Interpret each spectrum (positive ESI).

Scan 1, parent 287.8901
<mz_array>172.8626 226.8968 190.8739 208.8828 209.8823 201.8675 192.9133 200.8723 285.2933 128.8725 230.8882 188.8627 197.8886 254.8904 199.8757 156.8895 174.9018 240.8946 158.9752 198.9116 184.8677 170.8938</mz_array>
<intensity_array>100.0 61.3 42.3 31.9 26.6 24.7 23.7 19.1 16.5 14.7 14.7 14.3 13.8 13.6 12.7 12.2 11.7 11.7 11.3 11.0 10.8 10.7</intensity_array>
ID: Ion formula probably C4H5Cl2KNO5S+. This scan alone may not settle the call. RT 12.5 min.

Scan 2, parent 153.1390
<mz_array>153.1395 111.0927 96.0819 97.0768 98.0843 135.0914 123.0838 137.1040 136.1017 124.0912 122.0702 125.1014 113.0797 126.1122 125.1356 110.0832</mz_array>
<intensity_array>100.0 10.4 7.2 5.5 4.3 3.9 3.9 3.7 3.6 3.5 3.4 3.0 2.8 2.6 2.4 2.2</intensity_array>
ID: Ion formula probably C9H17N2+. RT 12.2 min.

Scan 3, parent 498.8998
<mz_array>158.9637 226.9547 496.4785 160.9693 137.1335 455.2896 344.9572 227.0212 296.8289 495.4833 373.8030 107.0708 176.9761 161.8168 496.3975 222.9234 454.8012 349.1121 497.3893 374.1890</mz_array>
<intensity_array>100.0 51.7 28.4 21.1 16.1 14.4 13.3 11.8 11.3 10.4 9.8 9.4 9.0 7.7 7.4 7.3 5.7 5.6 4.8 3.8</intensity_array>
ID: Reads as inorganic or metal-containing ion. This scan alone may not settle the call. RT 12.2 min.

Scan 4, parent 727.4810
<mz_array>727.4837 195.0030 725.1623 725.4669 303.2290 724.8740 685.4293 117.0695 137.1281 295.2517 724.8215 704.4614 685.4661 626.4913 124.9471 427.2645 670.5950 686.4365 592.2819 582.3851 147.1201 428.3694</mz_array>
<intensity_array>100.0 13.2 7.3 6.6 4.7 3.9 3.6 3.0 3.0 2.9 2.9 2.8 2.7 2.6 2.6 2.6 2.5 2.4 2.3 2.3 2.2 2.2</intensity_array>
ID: Precursor loses C2H2O to 685.4661. Small ions: 117.0695 C9H9+. No formula scored well. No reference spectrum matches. RT 11.8 min.

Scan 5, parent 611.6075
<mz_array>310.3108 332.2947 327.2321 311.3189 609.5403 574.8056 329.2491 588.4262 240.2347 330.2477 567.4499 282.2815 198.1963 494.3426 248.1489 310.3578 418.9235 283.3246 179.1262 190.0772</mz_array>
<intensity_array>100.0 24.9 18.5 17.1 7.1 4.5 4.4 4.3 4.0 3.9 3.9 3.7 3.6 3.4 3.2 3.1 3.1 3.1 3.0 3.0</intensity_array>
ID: Ion formula probably C38H79N2O3+. RT 11.9 min.
Candidates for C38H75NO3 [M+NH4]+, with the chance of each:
- 2-(octadecanoylamino)ethyl octadecanoate, CCCCCCCCCCCCCCCCCC(=O)NCCOC(=O)CCCCCCCCCCCCCCCCC 0.20
- other 0.80
Assigned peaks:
- m/z 332.2947 C22H38NO+
- m/z 310.3108 C20H40NO+

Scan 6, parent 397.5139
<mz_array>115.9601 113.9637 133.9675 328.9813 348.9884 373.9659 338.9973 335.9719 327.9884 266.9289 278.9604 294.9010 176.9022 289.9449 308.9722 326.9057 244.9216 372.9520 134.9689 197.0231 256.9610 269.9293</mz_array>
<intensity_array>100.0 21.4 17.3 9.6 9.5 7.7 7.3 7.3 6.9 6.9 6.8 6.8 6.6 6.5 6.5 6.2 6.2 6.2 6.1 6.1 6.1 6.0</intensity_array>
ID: Reads as inorganic or metal-containing ion. This scan alone may not settle the call. RT 12.8 min.

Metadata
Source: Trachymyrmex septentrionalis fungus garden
Instrument: maXis
Preparation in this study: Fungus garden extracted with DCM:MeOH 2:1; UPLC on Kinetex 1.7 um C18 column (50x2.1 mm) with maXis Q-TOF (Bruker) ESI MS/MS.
Study design: Fungus gardens of the ant Trachymyrmex septentrionalis were extracted and profiled by LC-MS/MS for metabolomics. Samples are numbered fungus garden extracts with no explicit treatment groups, alongside methanol blanks and standard mixes.
Method: C18 UHPLC, maXis Q-TOF ESI
Extract: DCM:MeOH 2:1
Material: fungus garden
Title: 20180213 NSF FGA metadata MassIVE
